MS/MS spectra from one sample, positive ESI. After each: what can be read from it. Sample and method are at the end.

{"Id": "S1", "Z": "1+", "Precursor": 276.1803, "data": [[60.0143,51],[63.9661,54],[65.0688,66],[95.0493,126,"C6H7O+ (C7H19NO4 lost)"],[125.0093,64],[131.0855,165,"C10H11+ (C3H15NO5 lost)"],[149.0958,85,"C10H13O+ (C3H13NO4 lost)"],[159.0809,112,"C11H11O+ (C2H15NO4 lost)"],[177.0913,522,"C11H13O2+ (C2H13NO3 lost)"],[195.1013,246,"C11H15O3+ (C2H11NO2 lost)"],[213.1119,1000,"C11H17O4+ (C2H9NO lost)"],[219.8352,65],[250.0596,83],[276.1808,229,"precursor"]]}
Call: Likely formula C13H22O5 ([M+NH4]+, ion C13H26NO5+). Confidence 0.82. Observed at 216 s.

{"Id": "S2", "Precursor": 222.1124, "data": [[55.0544,176,"C4H7+ (C8H9NO3 lost)"],[58.0653,544,"C3H8N+ (C9H8O3 lost)"],[59.0493,62,"C3H7O+ (C9H9NO2 lost)"],[59.0733,77],[60.0811,62,"C3H10N+ (C9H6O3 lost)"],[83.0489,230,"C5H7O+ (C7H9NO2 lost)"],[91.0654,64],[101.0596,593,"C5H9O2+ (C7H7NO lost)"],[107.0494,119,"C7H7O+ (C5H9NO2 lost)"],[111.0440,465,"C6H7O2+ (C6H9NO lost)"],[118.0416,89],[119.0490,459,"C8H7O+ (C4H9NO2 lost)"],[129.0543,391,"C6H9O3+ (C6H7N lost)"],[135.0439,336,"C8H7O2+ (C4H9NO lost)"],[147.0652,196],[163.0392,145,"C9H7O3+ (C3H9N lost)"],[163.0757,54,"C10H11O2+ (C2H5NO lost)"],[178.1223,305,"C11H16NO+ (CO2 lost)"],[187.0963,995],[204.1384,56],[205.1069,41],[222.1123,1000,"precursor"]]}
Call: Ion formula probably C12H16NO3+. Confidence 0.82. Observed at 233 s.

{"Id": "S3", "Precursor": 225.1123, "data": [[58.0652,194],[79.0542,341,"C6H7+ (C6H10O4 lost)"],[80.0574,113],[85.0283,1000,"C4H5O2+ (C8H12O2 lost)"],[92.0576,107],[93.0699,701,"C7H9+ (C5H8O4 lost)"],[94.0731,383],[95.0492,179,"C6H7O+ (C6H10O3 lost)"],[107.0491,189,"C7H7O+ (C5H10O3 lost)"],[121.0648,618,"C8H9O+ (C4H8O3 lost)"],[122.0679,153],[139.0753,276,"C8H11O2+ (C4H6O2 lost)"],[143.0855,104,"C11H11+ (CH6O4 lost)"],[147.0801,104,"C10H11O+ (C2H6O3 lost)"],[149.0603,224,"C9H9O2+ (C3H8O2 lost)"],[161.0962,134,"C11H13O+ (CH2O2 + H2O lost)"],[165.0542,314,"C9H9O3+ (C3H8O lost)"],[166.0581,240],[167.0699,137,"C9H11O3+ (C3H6O lost)"],[185.0800,103,"C9H13O4+ (C3H4 lost)"],[189.0909,191,"C12H13O2+ (2 H2O lost)"],[225.1115,405,"precursor"]]}
Call: Likely formula C12H16O4 ([M+H]+, ion C12H17O4+). Confidence 0.73. Observed at 232 s.

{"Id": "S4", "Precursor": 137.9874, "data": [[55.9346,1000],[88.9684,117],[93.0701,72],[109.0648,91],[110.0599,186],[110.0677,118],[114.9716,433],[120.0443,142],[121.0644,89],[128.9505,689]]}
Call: Likely inorganic or metal-containing ion. Confidence 0.80. Observed at 227 s.

{"Id": "S5", "Precursor": 194.1175, "data": [[58.0654,240,"C3H8N+ (C8H8O2 lost)"],[107.0491,160,"C7H7O+ (C4H9NO lost)"],[120.0804,61,"C8H10N+ (C3H6O2 lost)"],[135.0440,1000,"C8H7O2+ (C3H9N lost)"],[149.0596,61,"C9H9O2+ (C2H7N lost)"],[194.1172,924,"precursor"]]}
Call: [M]+ of C11H16NO2; best candidate, uncertain: (4-carboxyphenyl)methyl-trimethylazanium, C[N+](C)(C)Cc1ccc(C(=O)O)cc1. Confidence 0.57. Observed at 216 s.
Ranked candidates for C11H16NO2 [M]+: (4-carboxyphenyl)methyl-trimethylazanium, C[N+](C)(C)Cc1ccc(C(=O)O)cc1 (57%); (3-carboxyphenyl)methyl-trimethylazanium, C[N+](C)(C)Cc1cccc(C(=O)O)c1 (6%); not listed (37%)

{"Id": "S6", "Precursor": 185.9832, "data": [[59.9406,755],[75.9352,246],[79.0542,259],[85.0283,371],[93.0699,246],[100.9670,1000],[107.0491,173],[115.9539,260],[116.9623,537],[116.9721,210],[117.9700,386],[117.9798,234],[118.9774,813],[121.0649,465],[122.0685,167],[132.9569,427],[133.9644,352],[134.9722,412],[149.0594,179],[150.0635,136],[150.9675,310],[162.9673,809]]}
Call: Likely inorganic or metal-containing ion. Confidence 0.80. Observed at 225 s.

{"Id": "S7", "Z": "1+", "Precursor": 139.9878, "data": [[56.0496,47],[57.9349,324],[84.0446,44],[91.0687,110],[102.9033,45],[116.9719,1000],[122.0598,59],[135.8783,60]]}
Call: Likely inorganic or metal-containing ion. A better scan would help confirm this. Confidence 0.78. Observed at 226 s.

{"Id": "S8", "Z": "1+", "Precursor": 194.0813, "data": [[58.0653,110,"C3H8N+ (C7H4O3 lost)"],[59.0493,220,"C3H7O+ (C7H5NO2 lost)"],[60.0526,53],[76.0392,1000,"C2H6NO2+ (C8H6O lost)"],[91.0662,43],[107.0489,60,"C7H7O+ (C3H5NO2 lost)"],[120.0805,44,"C8H10N+ (C2H2O3 lost)"],[135.0439,384,"C8H7O2+ (C2H5NO lost)"]]}
Call: Likely Phenylacetylglycine, O=C(O)CNC(=O)Cc1ccccc1 (C10H11NO3, [M+H]+). Confidence 0.86. Observed at 232 s.
Ranked candidates for C10H11NO3 [M+H]+: Phenylacetylglycine, O=C(O)CNC(=O)Cc1ccccc1 (86%); not listed (14%)

{"Id": "S9", "Precursor": 223.1538, "data": [[58.0653,54],[59.0493,1000,"C3H7O+ (C7H16O4 lost)"],[89.0596,615,"C4H9O2+ (C6H14O3 lost)"],[103.0753,277,"C5H11O2+ (C5H12O3 lost)"],[120.0528,42],[147.1012,90,"C7H15O3+ (C3H8O2 lost)"],[149.0233,177],[223.1529,40,"precursor"]]}
Call: [M+H]+ of C10H22O5; probably Tetraglyme, COCCOCCOCCOCCOC or a near isomer. Likely class: Organooxygen compounds. Confidence 0.72. Observed at 226 s.
Ranked candidates for C10H22O5 [M+H]+: Tetraglyme, COCCOCCOCCOCCOC (39%); CC(O)COC(C)COCCOCCO (in silico) (4%); not listed (57%)

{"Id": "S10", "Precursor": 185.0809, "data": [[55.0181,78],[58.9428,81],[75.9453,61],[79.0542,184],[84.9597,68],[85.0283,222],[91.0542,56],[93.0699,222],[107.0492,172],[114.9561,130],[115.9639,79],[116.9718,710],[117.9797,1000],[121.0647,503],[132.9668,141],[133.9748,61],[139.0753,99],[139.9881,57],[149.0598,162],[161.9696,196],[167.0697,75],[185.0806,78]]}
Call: Composition C9H13O4+; not identified further. A better scan would help confirm this. Some main peaks are unassigned, so the spectrum may be mixed. Observed at 221 s.

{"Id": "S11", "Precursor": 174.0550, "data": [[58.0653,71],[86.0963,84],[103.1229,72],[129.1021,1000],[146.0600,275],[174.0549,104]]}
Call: Composition C10H8NO2+; not identified further. A better scan would help confirm this. Some main peaks are unassigned, so the spectrum may be mixed. Observed at 205 s.

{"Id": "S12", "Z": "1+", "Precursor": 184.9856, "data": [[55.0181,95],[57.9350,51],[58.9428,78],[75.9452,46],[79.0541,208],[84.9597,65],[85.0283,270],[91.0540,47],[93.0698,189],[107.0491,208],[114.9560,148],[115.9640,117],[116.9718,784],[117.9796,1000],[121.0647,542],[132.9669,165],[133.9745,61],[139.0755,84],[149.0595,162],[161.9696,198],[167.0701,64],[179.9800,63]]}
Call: Likely inorganic or metal-containing ion. A better scan would help confirm this. Confidence 0.78. Observed at 221 s.

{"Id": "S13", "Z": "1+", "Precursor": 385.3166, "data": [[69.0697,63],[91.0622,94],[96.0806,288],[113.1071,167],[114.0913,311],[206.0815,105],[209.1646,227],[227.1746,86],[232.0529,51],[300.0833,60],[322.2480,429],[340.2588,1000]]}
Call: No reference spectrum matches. Tentative formulas, best first: C20H41N4O3+, score 0.58. The first would be C20H40N4O3 as [M+H]+. Under C20H41N4O3+: fragments: 340.2588 C18H34N3O3+, 322.2480 C18H32N3O2+, 227.1746 C12H23N2O2+, 209.1646 C12H21N2O+, 206.0815 C11H12NO3+, 114.0913 C6H12NO+, 113.1071 C6H13N2+, 96.0806 C6H10N+, 69.0697 C5H9+. Mass differences fit C2H7N to 340.2588. Observed at 233 s.

{"Id": "S14", "Z": "1+", "Precursor": 279.1338, "data": [[74.0238,83,"C2H4NO2+"],[82.0651,343,"C5H8N+ (C9H11NO4 lost)"],[84.0807,256,"C5H10N+ (C9H9NO4 lost)"],[92.0495,140,"C6H6N+ (C8H13NO4 lost)"],[94.0649,229,"C6H8N+ (C8H11NO4 lost)"],[108.0446,177,"C6H6NO+ (C8H13NO3 lost)"],[110.0600,81,"C6H8NO+ (C8H11NO3 lost)"],[120.0811,80,"C8H10N+ (C6H9NO4 lost)"],[122.0598,388,"C7H8NO+ (C7H11NO3 lost)"],[124.0869,104],[128.0707,94,"C6H10NO2+ (C8H9NO2 lost)"],[134.0961,231,"C9H12N+ (C5H7NO4 lost)"],[146.0966,226,"C10H12N+ (C4H7NO4 lost)"],[148.1118,610,"C10H14N+ (C4H5NO4 lost)"],[149.0233,1000,"C8H5O3+ (C6H14N2O lost)"],[156.0116,96],[175.1228,423,"C11H15N2+ (C3H4O4 lost)"],[191.1175,98,"C11H15N2O+ (C3H4O3 lost)"],[192.1009,96,"C11H14NO2+ (C3H5NO2 lost)"],[204.0440,203],[219.1133,108,"C12H15N2O2+ (C2H4O2 lost)"],[237.1237,195,"C12H17N2O3+ (C2H2O lost)"]]}
Call: Ion formula probably C14H19N2O4+. Confidence 0.52. Observed at 230 s.

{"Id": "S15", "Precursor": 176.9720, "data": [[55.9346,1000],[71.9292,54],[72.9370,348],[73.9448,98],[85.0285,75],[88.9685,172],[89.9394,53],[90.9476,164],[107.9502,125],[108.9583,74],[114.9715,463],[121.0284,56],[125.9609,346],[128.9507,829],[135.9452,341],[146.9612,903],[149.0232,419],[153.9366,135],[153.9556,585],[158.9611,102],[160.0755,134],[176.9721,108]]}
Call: Likely inorganic or metal-containing ion. Confidence 0.80. Observed at 210 s.

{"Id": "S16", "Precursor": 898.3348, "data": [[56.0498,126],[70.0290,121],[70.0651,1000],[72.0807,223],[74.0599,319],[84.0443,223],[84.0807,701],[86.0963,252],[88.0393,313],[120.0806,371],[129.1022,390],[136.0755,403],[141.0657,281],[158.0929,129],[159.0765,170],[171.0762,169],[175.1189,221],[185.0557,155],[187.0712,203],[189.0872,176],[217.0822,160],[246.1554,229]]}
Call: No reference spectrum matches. No formula scored well. Fragments with one fitting formula: 171.0762 C7H11N2O3+, 159.0765 C6H11N2O3+, 141.0657 C6H9N2O2+, 136.0755 C8H10NO+, 129.1022 C6H13N2O+, 120.0806 C8H10N+, 88.0393 C3H6NO2+, 86.0963 C5H12N+, 84.0807 C5H10N+, 84.0443 C4H6NO+, 74.0599 C3H8NO+, 72.0807 C4H10N+, 70.0651 C4H8N+, 70.0290 C3H4NO+, 56.0498 C3H6N+. Observed at 218 s.

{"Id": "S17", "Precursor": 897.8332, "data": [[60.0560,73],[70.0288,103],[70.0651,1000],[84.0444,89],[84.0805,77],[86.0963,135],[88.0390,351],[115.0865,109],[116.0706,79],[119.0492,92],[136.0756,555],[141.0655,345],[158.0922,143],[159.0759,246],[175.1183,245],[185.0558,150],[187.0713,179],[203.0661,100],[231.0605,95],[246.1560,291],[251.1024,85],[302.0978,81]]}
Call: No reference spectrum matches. No formula scored well. Fragments with one fitting formula: 159.0759 C6H11N2O3+, 158.0922 C6H12N3O2+, 141.0655 C6H9N2O2+, 136.0756 C8H10NO+, 116.0706 C5H10NO2+, 115.0865 C5H11N2O+, 88.0390 C3H6NO2+, 86.0963 C5H12N+, 84.0805 C5H10N+, 84.0444 C4H6NO+, 70.0651 C4H8N+, 70.0288 C3H4NO+. Observed at 218 s.

{"Id": "S18", "Z": "1+", "Precursor": 318.1911, "data": [[55.0545,57,"C4H7+"],[60.0809,195,"C3H10N+"],[69.0699,102,"C5H9+"],[83.0856,216,"C6H11+"],[85.0283,1000,"C4H5O2+"],[93.0692,51,"C7H9+"],[111.0803,140,"C7H11O+"],[116.0184,48],[139.0755,102,"C8H11O2+ (C7H17NO4 lost)"],[144.1017,73,"C7H14NO2+ (C8H14O4 lost)"],[157.0862,258,"C8H13O3+ (C7H15NO3 lost)"],[175.0964,261,"C8H15O4+ (C7H13NO2 lost)"],[259.1177,166,"C12H19O6+ (C3H9N lost)"],[318.1910,963,"precursor"]]}
Call: Tentatively the lipid CAR 8:1;O2 (C15H27NO6, [M+H]+). Confidence 0.69. Observed at 214 s.

{"Id": "S19", "Z": "1+", "Precursor": 294.1909, "data": [[58.0653,85],[79.0539,44,"C6H7+"],[81.0700,146,"C6H9+"],[109.0648,297,"C7H9O+ (C6H19NO5 lost)"],[111.0438,136,"C6H7O2+ (C7H21NO4 lost)"],[127.0751,148,"C7H11O2+ (C6H17NO4 lost)"],[129.1290,45],[137.0598,498,"C8H9O2+ (C5H19NO4 lost)"],[155.0700,189,"C8H11O3+ (C5H17NO3 lost)"],[172.9140,53],[173.0808,699],[206.8015,59],[213.1120,1000,"C11H17O4+ (C2H11NO2 lost)"],[231.1223,385,"C11H19O5+ (C2H9NO lost)"]]}
Call: Likely formula C13H24O6 ([M+NH4]+, ion C13H28NO6+). Confidence 0.75. Observed at 217 s.

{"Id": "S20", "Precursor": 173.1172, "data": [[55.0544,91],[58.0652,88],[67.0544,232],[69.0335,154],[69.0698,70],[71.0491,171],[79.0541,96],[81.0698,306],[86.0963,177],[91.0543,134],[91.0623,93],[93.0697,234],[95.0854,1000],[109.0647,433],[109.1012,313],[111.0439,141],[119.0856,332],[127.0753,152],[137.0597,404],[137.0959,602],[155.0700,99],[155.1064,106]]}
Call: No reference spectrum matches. No formula scored well. Mass differences fit 2 H2O to 137.0959, C2H6O to 127.0753, 3 H2O to 119.0856, CH2O2 + H2O to 109.1012. Fragments with one fitting formula: 155.1064 C9H15O2+, 127.0753 C7H11O2+, 109.1012 C8H13+, 95.0854 C7H11+, 81.0698 C6H9+, 71.0491 C4H7O+, 69.0698 C5H9+, 69.0335 C4H5O+, 67.0544 C5H7+, 55.0544 C4H7+. Observed at 218 s.

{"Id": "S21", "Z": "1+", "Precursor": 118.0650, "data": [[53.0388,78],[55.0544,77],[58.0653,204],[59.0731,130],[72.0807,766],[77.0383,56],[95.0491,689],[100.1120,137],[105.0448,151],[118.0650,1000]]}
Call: Composition C8H8N+; not identified further. Observed at 235 s.

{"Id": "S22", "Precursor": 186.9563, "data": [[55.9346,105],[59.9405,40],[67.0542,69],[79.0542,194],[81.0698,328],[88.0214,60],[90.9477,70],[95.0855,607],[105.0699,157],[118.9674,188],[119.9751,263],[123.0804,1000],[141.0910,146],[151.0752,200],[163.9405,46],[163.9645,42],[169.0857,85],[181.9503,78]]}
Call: Likely inorganic or metal-containing ion. A better scan would help confirm this. Confidence 0.78. Observed at 204 s.

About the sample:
Organism or sample type: Mus musculus
Acquired on: Q Exactive
Study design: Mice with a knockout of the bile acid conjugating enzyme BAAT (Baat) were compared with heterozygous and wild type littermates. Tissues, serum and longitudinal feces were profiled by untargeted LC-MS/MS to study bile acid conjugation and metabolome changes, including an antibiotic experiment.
Run details: extract: 70% methanol; material: blood serum; genotype: Baat knockout
Title: BAAT knockout mouse metabolome
